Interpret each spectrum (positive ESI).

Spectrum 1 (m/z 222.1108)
    82.0664/4% C5H8N+
    110.0603/6% C6H8NO+
    113.0604/3%
    138.0547/32% C7H8NO2+ loss of C5H8O
    148.1115/13% C10H14N+ loss of C2H2O3
    164.0727/1%
    176.1069/3%
    194.1182/100% C11H16NO2+ loss of CO
    204.1034/3%
    222.1132/31% precursor
Assignment: Ion C12H16NO3+, likely [M+H]+ of C12H15NO3; structure open. Confidence 0.79. Eluted at 14.3 min.

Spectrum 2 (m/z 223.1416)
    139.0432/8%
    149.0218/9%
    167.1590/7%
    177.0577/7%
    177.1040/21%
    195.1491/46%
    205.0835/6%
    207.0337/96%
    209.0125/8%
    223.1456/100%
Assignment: Composition C12H19N2O2+; not identified further. Eluted at 14.1 min.

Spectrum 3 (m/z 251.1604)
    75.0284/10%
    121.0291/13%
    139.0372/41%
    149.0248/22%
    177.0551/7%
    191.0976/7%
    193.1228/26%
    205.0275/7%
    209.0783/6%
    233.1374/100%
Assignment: Ion C15H23O3+, likely [M+H]+ of C15H22O3; structure open. Some main peaks are unassigned, so the spectrum may be mixed. Eluted at 14.3 min.

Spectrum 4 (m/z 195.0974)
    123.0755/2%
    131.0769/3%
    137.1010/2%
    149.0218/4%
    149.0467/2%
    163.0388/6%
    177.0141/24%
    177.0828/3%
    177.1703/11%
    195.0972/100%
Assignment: Best ion formula, uncertain: C9H16NaO3+. Another ion of the same compound would help confirm this. Eluted at 14.2 min.

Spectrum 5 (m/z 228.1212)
    116.0697/10% C5H10NO2+
    141.9584/13%
    145.9490/8%
    149.0601/100% C9H9O2+ loss of C2H9NO2
    171.9697/10%
    186.9922/25%
    200.0737/8%
    210.1446/7%
    210.1767/6%
    211.0970/32% C11H15O4+ loss of NH3
Assignment: Best ion formula, uncertain: C11H18NO4+. Confidence 0.59. Eluted at 14.3 min.

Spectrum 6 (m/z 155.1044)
    57.0351/7% C3H5O+ loss of C6H10O
    67.0552/45% C5H7+ loss of C4H8O2
    71.0506/9% C4H7O+ loss of C5H8O
    81.0683/12% C6H9+ loss of C3H6O2
    83.0882/8%
    95.0862/6% C7H11+ loss of C2H4O2
    109.1004/100% C8H13+ loss of CH2O2
    119.0855/8% C9H11+ loss of 2 H2O
    137.0954/12% C9H13O+ loss of H2O
    155.1064/64% precursor
Assignment: Ion C9H15O2+, likely [M+H]+ of C9H14O2; structure open. Confidence 0.79. Eluted at 14.3 min.
Chance of each structure for C9H14O2 [M+H]+: 5-pent-1-enyloxolan-2-one, CCCC=CC1CCC(=O)O1 0.10; something else 0.90

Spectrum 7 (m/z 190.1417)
    90.9468/3%
    109.0999/13% C8H13+ loss of CH7NO3
    120.0812/30% C8H10N+ loss of CH10O3
    130.9802/4%
    155.1059/100% C9H15O2+ loss of H2O + NH3
    171.9831/2%
    172.0886/8%
    172.1154/4%
    173.1181/48% C9H17O3+ loss of NH3
    190.1426/52% precursor
Assignment: Best ion formula, uncertain: C9H20NO3+. Confidence 0.75. Eluted at 14.3 min.

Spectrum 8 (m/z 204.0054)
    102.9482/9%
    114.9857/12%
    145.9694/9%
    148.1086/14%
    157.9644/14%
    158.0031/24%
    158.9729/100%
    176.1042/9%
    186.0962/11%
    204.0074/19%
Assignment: Likely inorganic or metal-containing ion. Confidence 0.80. Eluted at 14.1 min.

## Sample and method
Source: Aspergillus sydowii
MS platform: TripleTOF 5600
Preparation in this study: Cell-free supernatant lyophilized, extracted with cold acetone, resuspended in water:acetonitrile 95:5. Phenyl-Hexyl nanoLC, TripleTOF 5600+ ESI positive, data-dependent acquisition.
Run details: method: TripleTOF 5600+ positive, Phenyl-Hexyl nanoLC; strain: EXF-12860; material: culture supernatant; time: 4 days; treatment: 5.13 M NaCl
Data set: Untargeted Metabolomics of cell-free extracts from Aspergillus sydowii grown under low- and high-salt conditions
Keywords: untargeted metabolomics, exometabolome, aspergillus
